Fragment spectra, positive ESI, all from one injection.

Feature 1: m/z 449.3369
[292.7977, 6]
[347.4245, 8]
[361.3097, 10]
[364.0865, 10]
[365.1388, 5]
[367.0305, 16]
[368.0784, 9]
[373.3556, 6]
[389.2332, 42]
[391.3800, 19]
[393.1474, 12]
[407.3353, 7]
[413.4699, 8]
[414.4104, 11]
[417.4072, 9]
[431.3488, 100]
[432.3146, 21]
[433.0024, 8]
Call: Ion formula probably C26H45N2O4+. A better scan would help confirm this. Much of the strong signal is not assigned to this ion. Eluted at 11.2 min.

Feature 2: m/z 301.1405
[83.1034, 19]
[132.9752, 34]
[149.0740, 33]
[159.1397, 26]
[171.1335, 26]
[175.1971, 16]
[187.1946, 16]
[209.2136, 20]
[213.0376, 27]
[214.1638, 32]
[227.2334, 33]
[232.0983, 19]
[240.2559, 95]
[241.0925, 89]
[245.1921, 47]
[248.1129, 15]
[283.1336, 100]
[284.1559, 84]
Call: Ion formula probably C16H22NaO4+. A better scan would help confirm this. Much of the strong signal is not assigned to this ion. Eluted at 11.3 min.

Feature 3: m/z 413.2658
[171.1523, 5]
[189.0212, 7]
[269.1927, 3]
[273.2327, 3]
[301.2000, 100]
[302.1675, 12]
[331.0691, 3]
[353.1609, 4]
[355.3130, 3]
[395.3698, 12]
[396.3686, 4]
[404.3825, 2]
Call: Ion formula probably C24H38NaO4+. A better scan would help confirm this. Much of the strong signal is not assigned to this ion. Eluted at 11.4 min.

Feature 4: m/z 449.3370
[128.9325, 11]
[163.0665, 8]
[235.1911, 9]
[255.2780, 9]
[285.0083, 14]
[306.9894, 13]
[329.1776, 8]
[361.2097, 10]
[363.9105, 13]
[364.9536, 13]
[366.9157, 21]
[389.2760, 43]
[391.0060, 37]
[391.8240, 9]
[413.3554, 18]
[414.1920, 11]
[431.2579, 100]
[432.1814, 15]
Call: Ion formula probably C26H45N2O4+. A better scan would help confirm this. Much of the strong signal is not assigned to this ion. Eluted at 11.4 min.

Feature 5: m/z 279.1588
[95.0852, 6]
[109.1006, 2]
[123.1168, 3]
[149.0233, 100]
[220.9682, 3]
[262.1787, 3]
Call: Fragments: 149.0233 C8H5O3+, 95.0852 C7H11+. C16H23O4+; most likely C16H22O4 as [M+H]+. No structure assigned. Eluted at 11.5 min.
Chance of each structure for C16H22O4 [M+H]+: 0.30 Dibutyl phthalate, CCCCOC(=O)c1ccccc1C(=O)OCCCC | 0.11 Diisobutyl phthalate, CC(C)COC(=O)c1ccccc1C(=O)OCC(C)C | 0.08 MEHP, CCCCC(CC)COC(=O)c1ccccc1C(=O)O | 0.05 Octyl hydrogen phthalate, CCCCCCCCOC(=O)c1ccccc1C(=O)O | 0.46 something else

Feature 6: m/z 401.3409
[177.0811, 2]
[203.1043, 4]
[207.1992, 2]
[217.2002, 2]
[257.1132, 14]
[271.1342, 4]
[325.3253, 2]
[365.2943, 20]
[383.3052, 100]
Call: The ion is C27H45O2+. A better scan would help confirm this. Much of the strong signal is not assigned to this ion. Eluted at 11.5 min.

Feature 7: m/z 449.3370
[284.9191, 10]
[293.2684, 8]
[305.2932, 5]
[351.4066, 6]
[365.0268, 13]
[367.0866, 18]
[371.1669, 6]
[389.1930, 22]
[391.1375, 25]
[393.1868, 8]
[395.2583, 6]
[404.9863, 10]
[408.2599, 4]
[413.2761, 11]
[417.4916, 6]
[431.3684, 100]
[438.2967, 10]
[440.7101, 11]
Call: Ion formula probably C26H45N2O4+. A better scan would help confirm this. Much of the strong signal is not assigned to this ion. Eluted at 11.6 min.

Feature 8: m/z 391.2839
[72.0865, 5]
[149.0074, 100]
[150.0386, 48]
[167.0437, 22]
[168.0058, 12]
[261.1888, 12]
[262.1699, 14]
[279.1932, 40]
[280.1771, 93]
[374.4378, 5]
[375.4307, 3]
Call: Ion formula probably C24H39O4+. A better scan would help confirm this. Much of the strong signal is not assigned to this ion. Eluted at 11.6 min.

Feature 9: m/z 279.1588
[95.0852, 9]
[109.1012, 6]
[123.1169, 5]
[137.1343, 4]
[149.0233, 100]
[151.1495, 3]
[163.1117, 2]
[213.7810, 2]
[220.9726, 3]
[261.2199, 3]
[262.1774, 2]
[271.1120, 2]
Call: Fragment formulas: 149.0233 C8H5O3+, 95.0852 C7H11+. [M+H]+ of C16H22O4; a weak lead is Dibutyl phthalate, CCCCOC(=O)c1ccccc1C(=O)OCCCC or something close to it. Eluted at 11.7 min.
Chance of each structure for C16H22O4 [M+H]+: 0.51 Dibutyl phthalate, CCCCOC(=O)c1ccccc1C(=O)OCCCC | 0.07 Diisobutyl phthalate, CC(C)COC(=O)c1ccccc1C(=O)OCC(C)C | 0.05 MEHP, CCCCC(CC)COC(=O)c1ccccc1C(=O)O | 0.37 something else

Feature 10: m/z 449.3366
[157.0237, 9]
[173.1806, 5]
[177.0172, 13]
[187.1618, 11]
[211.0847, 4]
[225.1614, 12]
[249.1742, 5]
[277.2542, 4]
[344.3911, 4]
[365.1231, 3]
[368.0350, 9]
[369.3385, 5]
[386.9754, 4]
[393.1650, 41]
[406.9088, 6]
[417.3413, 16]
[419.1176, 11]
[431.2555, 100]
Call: Ion formula probably C26H45N2O4+. A better scan would help confirm this. Much of the strong signal is not assigned to this ion. Eluted at 11.8 min.

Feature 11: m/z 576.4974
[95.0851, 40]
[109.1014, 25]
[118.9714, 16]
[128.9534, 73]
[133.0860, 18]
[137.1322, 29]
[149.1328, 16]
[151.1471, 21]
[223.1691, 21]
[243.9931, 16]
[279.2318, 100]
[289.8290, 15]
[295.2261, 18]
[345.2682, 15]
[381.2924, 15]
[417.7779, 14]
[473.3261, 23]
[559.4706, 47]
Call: Mass differences fit NH3 to 559.4706. Main product ions: 559.4706 C36H63O4+, 279.2318 C18H31O2+, 137.1322 C10H17+, 95.0851 C7H11+. Ion formula probably C36H66NO4+. Eluted at 11.8 min.

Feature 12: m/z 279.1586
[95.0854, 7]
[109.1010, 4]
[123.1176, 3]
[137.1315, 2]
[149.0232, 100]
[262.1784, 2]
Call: Fragment formulas: 149.0232 C8H5O3+, 109.1010 C8H13+, 95.0854 C7H11+. [M+H]+ of C16H22O4; a weak lead is Dibutyl phthalate, CCCCOC(=O)c1ccccc1C(=O)OCCCC or something close to it. Eluted at 11.8 min.
Chance of each structure for C16H22O4 [M+H]+: 0.52 Dibutyl phthalate, CCCCOC(=O)c1ccccc1C(=O)OCCCC | 0.07 Diisobutyl phthalate, CC(C)COC(=O)c1ccccc1C(=O)OCC(C)C | 0.05 MEHP, CCCCC(CC)COC(=O)c1ccccc1C(=O)O | 0.36 something else

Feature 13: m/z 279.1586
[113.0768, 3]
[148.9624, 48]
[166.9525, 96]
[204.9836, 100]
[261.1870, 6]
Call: The ion is C16H23O4+. A better scan would help confirm this. Much of the strong signal is not assigned to this ion. Eluted at 11.8 min.

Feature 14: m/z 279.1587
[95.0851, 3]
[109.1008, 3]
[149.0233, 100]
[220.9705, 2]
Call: C16H23O4+; most likely C16H22O4 as [M+H]+. No structure assigned. Eluted at 12.0 min.
Chance of each structure for C16H22O4 [M+H]+: 0.30 Dibutyl phthalate, CCCCOC(=O)c1ccccc1C(=O)OCCCC | 0.08 Diisobutyl phthalate, CC(C)COC(=O)c1ccccc1C(=O)OCC(C)C | 0.05 MEHP, CCCCC(CC)COC(=O)c1ccccc1C(=O)O | 0.05 Octyl hydrogen phthalate, CCCCCCCCOC(=O)c1ccccc1C(=O)O | 0.52 something else

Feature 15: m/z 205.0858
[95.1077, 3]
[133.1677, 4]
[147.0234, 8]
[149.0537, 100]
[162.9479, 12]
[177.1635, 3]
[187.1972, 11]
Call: Ion formula probably C12H13O3+. A better scan would help confirm this. Much of the strong signal is not assigned to this ion. Eluted at 12.1 min.

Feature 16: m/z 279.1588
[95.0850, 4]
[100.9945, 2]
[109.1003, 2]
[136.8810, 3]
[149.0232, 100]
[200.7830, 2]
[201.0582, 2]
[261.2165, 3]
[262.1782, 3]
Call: Fragment formulas: 149.0232 C8H5O3+, 95.0850 C7H11+. [M+H]+ of C16H22O4; a weak lead is Dibutyl phthalate, CCCCOC(=O)c1ccccc1C(=O)OCCCC or something close to it. Eluted at 12.1 min.
Chance of each structure for C16H22O4 [M+H]+: 0.51 Dibutyl phthalate, CCCCOC(=O)c1ccccc1C(=O)OCCCC | 0.07 Diisobutyl phthalate, CC(C)COC(=O)c1ccccc1C(=O)OCC(C)C | 0.05 MEHP, CCCCC(CC)COC(=O)c1ccccc1C(=O)O | 0.37 something else

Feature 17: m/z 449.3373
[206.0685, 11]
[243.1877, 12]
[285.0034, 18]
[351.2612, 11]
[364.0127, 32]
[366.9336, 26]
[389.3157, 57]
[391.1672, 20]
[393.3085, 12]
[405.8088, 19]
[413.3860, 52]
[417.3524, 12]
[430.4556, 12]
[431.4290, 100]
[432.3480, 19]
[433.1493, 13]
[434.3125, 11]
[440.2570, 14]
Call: Mass differences fit C2H4O2 to 389.3157. Ion formula probably C26H45N2O4+. A better scan would help confirm this. Much of the strong signal is not assigned to this ion. Eluted at 12.2 min.

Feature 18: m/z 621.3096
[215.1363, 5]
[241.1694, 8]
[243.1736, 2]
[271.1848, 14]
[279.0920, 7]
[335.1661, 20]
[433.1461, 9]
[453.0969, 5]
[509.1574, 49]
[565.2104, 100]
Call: The ion is C33H51O7P2+. A better scan would help confirm this. Much of the strong signal is not assigned to this ion. Eluted at 12.2 min.

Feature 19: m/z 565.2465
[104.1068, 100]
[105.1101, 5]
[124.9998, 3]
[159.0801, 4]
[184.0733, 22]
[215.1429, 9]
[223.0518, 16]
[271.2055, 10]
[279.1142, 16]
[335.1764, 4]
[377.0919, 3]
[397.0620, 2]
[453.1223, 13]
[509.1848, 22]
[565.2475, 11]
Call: Mass differences fit C4H8 to 509.1848. By mass alone: 104.1068 C5H14NO+. Eluted at 12.3 min.

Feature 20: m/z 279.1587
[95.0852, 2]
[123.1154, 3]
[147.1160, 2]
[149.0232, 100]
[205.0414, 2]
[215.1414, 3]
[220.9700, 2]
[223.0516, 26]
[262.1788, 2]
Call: [M+H]+ of C16H22O4; a weak lead is Dibutyl phthalate, CCCCOC(=O)c1ccccc1C(=O)OCCCC or something close to it. Eluted at 12.3 min.
Chance of each structure for C16H22O4 [M+H]+: 0.59 Dibutyl phthalate, CCCCOC(=O)c1ccccc1C(=O)OCCCC | 0.09 Diisobutyl phthalate, CC(C)COC(=O)c1ccccc1C(=O)OCC(C)C | 0.04 Octyl hydrogen phthalate, CCCCCCCCOC(=O)c1ccccc1C(=O)O | 0.28 something else

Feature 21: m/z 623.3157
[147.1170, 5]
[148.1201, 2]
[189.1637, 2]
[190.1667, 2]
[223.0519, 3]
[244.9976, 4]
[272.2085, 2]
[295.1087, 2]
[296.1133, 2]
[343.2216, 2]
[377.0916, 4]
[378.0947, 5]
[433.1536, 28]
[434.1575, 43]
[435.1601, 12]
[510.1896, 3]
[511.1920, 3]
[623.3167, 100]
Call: Ion formula probably C33H51O7P2+. What was isolated is the M+2 isotope of that ion. Eluted at 12.3 min.

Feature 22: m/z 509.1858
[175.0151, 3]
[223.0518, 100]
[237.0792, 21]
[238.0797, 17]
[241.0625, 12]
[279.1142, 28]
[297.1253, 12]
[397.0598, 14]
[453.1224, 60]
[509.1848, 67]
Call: Likely metal adduct ion. Eluted at 12.3 min.

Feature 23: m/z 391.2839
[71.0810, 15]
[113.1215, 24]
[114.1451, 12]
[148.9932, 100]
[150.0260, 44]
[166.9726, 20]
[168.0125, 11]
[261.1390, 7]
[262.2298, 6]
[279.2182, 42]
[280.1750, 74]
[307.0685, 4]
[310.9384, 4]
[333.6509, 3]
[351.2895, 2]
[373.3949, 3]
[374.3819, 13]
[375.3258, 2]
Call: Ion formula probably C24H39O4+. A better scan would help confirm this. Much of the strong signal is not assigned to this ion. Eluted at 12.5 min.

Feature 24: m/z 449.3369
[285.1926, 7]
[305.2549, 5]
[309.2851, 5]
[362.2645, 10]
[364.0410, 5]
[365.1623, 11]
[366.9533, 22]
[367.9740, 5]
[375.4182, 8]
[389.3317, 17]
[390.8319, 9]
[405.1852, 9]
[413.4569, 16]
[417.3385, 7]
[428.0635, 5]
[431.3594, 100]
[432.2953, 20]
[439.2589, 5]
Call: Ion formula probably C26H45N2O4+. A better scan would help confirm this. Much of the strong signal is not assigned to this ion. Eluted at 12.5 min.

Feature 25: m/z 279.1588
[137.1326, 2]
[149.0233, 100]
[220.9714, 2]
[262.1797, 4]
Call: C16H23O4+; most likely C16H22O4 as [M+H]+. No structure assigned. Eluted at 12.5 min.
Chance of each structure for C16H22O4 [M+H]+: 0.30 Dibutyl phthalate, CCCCOC(=O)c1ccccc1C(=O)OCCCC | 0.11 Diisobutyl phthalate, CC(C)COC(=O)c1ccccc1C(=O)OCC(C)C | 0.07 MEHP, CCCCC(CC)COC(=O)c1ccccc1C(=O)O | 0.05 Octyl hydrogen phthalate, CCCCCCCCOC(=O)c1ccccc1C(=O)O | 0.47 something else

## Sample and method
Mass spectrometer: LTQ Velos ETD
Method: LC-MS/MS lipidomics positive mode
Run type: pooled QC
Project: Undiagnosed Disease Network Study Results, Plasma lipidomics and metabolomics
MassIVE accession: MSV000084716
